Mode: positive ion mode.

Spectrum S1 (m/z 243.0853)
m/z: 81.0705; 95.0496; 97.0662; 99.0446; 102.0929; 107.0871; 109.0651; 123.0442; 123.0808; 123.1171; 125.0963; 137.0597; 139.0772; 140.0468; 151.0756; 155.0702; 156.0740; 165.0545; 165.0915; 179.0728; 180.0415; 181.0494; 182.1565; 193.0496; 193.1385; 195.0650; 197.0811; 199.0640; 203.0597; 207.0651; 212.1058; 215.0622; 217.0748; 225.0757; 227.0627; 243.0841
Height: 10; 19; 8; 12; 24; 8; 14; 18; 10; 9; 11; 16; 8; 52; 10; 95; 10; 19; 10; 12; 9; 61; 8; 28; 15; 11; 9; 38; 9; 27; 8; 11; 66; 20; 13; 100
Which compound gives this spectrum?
Mass differences fit H2O to 225.0757, 2 H2O to 207.0651. By mass alone: 165.0915 C10H13O2+, 155.0702 C8H11O3+, 123.0442 C7H7O2+, 109.0651 C7H9O+, 99.0446 C5H7O2+, 95.0496 C6H7O+, 81.0705 C6H9+. Elutes at 1.1 min.

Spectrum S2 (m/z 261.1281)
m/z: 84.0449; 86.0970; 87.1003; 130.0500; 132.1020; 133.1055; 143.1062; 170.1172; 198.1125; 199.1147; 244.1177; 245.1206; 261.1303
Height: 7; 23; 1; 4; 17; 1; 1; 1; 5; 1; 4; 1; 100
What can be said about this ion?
By mass alone: 132.1020 C6H14NO2+, 130.0500 C5H8NO3+, 86.0970 C5H12N+, 84.0449 C4H6NO+. Commonly read as 86.0970 (leucine or isoleucine immonium), 84.0449 (glutamate or glutamine fragment), though other structures fit. Elutes at 1.1 min.

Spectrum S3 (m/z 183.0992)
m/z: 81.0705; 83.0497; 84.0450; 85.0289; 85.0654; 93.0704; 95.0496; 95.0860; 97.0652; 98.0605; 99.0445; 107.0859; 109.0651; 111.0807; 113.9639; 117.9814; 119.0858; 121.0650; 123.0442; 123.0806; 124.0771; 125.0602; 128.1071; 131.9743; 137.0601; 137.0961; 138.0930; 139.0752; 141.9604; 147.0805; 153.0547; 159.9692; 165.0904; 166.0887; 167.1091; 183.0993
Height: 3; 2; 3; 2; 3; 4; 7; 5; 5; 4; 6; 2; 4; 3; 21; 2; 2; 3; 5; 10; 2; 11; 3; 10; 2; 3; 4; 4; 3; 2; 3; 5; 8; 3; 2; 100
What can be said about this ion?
By mass alone: 137.0601 C8H9O2+, 125.0602 C7H9O2+, 123.0442 C7H7O2+, 111.0807 C7H11O+, 109.0651 C7H9O+, 85.0654 C5H9O+. Elutes at 1.1 min.

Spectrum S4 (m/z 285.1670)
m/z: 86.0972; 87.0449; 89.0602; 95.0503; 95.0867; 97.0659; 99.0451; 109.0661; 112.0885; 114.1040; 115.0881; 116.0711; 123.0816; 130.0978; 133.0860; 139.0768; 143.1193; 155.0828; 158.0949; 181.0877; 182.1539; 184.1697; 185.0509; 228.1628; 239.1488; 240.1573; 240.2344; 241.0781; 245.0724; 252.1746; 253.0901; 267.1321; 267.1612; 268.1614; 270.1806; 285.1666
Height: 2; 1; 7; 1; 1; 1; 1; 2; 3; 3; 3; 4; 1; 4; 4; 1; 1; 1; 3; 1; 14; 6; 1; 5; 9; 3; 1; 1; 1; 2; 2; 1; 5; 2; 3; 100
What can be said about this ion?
By mass alone: 133.0860 C6H13O3+, 130.0978 C5H12N3O+, 89.0602 C4H9O2+. Commonly read as 133.0860 (polyethylene glycol unit), 89.0602 (polyethylene glycol unit), though other structures fit. Elutes at 1.1 min.

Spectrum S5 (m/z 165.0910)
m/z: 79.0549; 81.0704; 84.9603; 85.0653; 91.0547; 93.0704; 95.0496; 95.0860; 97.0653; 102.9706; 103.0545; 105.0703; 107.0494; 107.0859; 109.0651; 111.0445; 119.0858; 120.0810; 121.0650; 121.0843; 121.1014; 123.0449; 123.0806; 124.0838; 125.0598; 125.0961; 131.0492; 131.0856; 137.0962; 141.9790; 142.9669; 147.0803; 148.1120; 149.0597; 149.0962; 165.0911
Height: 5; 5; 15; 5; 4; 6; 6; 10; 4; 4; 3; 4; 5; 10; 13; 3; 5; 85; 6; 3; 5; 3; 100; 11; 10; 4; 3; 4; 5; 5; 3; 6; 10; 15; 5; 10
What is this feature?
By mass alone: 125.0598 C7H9O2+, 121.1014 C9H13+, 121.0650 C8H9O+, 120.0810 C8H10N+, 119.0858 C9H11+, 109.0651 C7H9O+, 107.0859 C8H11+, 95.0860 C7H11+, 95.0496 C6H7O+, 93.0704 C7H9+, 85.0653 C5H9O+, 81.0704 C6H9+, 79.0549 C6H7+. Commonly read as 120.0810 (phenylalanine immonium), though other structures fit. Elutes at 1.1 min.

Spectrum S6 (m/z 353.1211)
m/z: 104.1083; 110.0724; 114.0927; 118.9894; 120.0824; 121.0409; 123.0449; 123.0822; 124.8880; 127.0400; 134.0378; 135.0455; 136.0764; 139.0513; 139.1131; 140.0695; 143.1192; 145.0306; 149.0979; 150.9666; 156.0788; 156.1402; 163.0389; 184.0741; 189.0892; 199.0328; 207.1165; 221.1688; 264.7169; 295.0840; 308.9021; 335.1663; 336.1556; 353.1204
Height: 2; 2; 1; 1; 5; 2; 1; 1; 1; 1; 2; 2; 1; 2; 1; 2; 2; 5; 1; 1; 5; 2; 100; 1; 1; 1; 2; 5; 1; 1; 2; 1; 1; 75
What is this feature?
Ion formula probably C15H22NaO8+. A better scan would help confirm this. (p = 0.72). Elutes at 1.1 min.
Annotated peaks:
353.1204: precursor
163.0389: C9H7O3+

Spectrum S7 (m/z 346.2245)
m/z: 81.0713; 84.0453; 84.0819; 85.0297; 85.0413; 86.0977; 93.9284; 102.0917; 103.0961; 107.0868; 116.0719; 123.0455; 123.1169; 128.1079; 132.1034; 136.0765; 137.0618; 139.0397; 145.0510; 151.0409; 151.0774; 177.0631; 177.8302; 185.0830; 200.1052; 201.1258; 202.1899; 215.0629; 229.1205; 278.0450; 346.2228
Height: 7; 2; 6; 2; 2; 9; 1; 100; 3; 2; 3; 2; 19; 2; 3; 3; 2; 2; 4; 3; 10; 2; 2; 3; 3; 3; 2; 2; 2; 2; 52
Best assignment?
By mass alone: 123.1169 C9H15+, 102.0917 C5H12NO+. Elutes at 1.2 min.

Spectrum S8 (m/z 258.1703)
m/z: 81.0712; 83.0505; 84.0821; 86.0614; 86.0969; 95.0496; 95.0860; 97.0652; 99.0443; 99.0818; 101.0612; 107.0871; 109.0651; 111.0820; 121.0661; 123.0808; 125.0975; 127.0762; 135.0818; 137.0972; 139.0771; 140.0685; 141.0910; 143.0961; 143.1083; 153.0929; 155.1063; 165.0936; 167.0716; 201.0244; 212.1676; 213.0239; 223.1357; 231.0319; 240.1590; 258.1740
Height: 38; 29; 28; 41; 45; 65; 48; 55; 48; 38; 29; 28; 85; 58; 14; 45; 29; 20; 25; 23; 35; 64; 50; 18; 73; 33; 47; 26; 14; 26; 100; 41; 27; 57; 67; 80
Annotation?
Mass differences fit H2O to 240.1590. By mass alone: 141.0910 C8H13O2+, 109.0651 C7H9O+, 99.0443 C5H7O2+, 97.0652 C6H9O+, 95.0860 C7H11+, 95.0496 C6H7O+, 86.0969 C5H12N+. Commonly read as 86.0969 (leucine or isoleucine immonium), though other structures fit. Elutes at 1.2 min.

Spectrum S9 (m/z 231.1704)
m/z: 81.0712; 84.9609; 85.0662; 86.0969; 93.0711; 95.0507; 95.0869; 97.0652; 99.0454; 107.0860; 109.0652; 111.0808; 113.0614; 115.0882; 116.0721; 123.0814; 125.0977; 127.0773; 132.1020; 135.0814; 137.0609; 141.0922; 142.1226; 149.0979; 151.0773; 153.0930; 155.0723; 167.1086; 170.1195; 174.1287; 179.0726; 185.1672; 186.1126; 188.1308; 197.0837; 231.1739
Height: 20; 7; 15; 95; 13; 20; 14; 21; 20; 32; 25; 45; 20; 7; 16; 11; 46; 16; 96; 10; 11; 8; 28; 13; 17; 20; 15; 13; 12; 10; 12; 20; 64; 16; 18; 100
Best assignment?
Ranked ion formulas (unconfirmed): C11H23N2O3+ 0.78. The first would be C11H22N2O3 as [M+H]+. Under C11H23N2O3+: fragments: 186.1126 C9H16NO3+, 142.1226 C8H16NO+, 135.0814 C9H11O+, 132.1020 C6H14NO2+, 111.0808 C7H11O+, 109.0652 C7H9O+, 107.0860 C8H11+, 97.0652 C6H9O+, 86.0969 C5H12N+. Mass differences fit C2H7N to 186.1126. Elutes at 1.2 min.

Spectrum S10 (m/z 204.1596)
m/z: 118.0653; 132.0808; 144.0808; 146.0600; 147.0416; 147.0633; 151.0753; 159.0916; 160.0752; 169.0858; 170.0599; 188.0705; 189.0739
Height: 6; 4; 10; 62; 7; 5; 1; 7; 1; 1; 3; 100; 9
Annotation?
Ion formula probably C10H22NO3+. A better scan would help confirm this. Much of the strong signal is not assigned to this ion. Elutes at 1.2 min.

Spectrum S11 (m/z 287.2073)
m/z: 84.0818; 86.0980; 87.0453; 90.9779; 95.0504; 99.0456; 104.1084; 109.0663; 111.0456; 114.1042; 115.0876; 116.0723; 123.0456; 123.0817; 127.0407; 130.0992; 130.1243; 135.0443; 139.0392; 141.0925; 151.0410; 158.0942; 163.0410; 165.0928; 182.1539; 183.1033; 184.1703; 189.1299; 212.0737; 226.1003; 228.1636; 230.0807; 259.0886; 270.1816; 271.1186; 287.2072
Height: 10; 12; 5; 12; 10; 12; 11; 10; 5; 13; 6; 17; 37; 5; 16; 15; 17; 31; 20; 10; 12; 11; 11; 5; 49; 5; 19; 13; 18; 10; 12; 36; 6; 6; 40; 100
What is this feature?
Mass differences fit NH3 to 270.1816. Elutes at 1.2 min.

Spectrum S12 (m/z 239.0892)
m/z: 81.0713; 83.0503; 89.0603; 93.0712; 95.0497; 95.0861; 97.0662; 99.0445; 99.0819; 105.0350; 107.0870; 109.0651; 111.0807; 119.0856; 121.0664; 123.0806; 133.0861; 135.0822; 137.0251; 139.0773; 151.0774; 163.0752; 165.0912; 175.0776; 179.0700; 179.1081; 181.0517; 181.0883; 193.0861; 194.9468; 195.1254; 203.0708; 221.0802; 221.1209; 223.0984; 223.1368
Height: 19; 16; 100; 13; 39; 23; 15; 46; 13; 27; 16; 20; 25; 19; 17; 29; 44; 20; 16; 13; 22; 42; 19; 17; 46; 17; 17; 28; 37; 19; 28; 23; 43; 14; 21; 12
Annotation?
Ranked ion formulas (unconfirmed): C10H16NaO5+ 0.20. By mass alone: 133.0861 C6H13O3+, 111.0807 C7H11O+, 109.0651 C7H9O+, 99.0445 C5H7O2+, 95.0861 C7H11+, 95.0497 C6H7O+, 89.0603 C4H9O2+. Commonly read as 133.0861 (polyethylene glycol unit), 89.0603 (polyethylene glycol unit), though other structures fit. Elutes at 1.2 min.

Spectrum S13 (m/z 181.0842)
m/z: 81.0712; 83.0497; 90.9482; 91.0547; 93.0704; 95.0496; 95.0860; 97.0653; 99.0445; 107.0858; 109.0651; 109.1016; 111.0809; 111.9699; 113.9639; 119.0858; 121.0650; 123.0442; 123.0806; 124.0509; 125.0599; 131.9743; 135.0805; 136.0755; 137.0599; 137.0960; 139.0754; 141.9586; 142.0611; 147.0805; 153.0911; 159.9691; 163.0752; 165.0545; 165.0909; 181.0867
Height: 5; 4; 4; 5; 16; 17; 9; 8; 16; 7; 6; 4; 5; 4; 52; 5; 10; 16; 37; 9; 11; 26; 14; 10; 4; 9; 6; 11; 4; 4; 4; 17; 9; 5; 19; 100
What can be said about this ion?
By mass alone: 142.0611 C5H8N3O2+, 137.0960 C9H13O+, 135.0805 C9H11O+, 125.0599 C7H9O2+, 124.0509 C5H6N3O+, 123.0442 C7H7O2+, 121.0650 C8H9O+, 119.0858 C9H11+, 111.0809 C7H11O+, 109.1016 C8H13+, 109.0651 C7H9O+, 107.0858 C8H11+, 99.0445 C5H7O2+, 97.0653 C6H9O+, 95.0860 C7H11+, 83.0497 C5H7O+. Elutes at 1.2 min.

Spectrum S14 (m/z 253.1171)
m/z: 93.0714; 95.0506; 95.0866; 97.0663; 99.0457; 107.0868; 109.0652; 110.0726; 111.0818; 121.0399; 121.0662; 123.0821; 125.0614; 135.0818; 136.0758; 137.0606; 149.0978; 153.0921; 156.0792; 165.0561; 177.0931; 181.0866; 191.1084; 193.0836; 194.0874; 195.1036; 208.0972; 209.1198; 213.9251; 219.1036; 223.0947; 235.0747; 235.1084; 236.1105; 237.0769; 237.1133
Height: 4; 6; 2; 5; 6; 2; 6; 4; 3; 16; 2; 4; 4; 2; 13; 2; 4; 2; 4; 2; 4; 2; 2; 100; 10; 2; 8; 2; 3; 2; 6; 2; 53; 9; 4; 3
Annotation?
Ion formula probably C12H17N2O4+. A better scan would help confirm this. Elutes at 1.3 min.

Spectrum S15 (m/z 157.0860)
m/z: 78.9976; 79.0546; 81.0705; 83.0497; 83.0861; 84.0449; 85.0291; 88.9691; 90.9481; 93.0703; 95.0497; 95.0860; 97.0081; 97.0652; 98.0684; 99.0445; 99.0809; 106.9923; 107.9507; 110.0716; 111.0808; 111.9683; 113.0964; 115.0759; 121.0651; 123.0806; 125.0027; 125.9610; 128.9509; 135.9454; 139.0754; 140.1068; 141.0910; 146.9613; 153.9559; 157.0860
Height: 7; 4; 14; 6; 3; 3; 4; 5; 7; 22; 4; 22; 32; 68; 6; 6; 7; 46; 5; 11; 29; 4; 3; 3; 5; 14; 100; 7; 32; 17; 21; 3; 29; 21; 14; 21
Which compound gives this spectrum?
Likely formula C8H12O3 ([M+H]+, ion C8H13O3+). Much of the strong signal is not assigned to this ion. Elutes at 1.3 min.

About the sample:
Listed for the study as a whole: Homo sapiens, environmental samples
Mass spectrometer: Orbitrap (Q-Exactive)
Study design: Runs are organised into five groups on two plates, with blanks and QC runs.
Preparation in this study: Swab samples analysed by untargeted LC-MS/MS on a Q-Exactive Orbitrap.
This injection: material: swab
MassIVE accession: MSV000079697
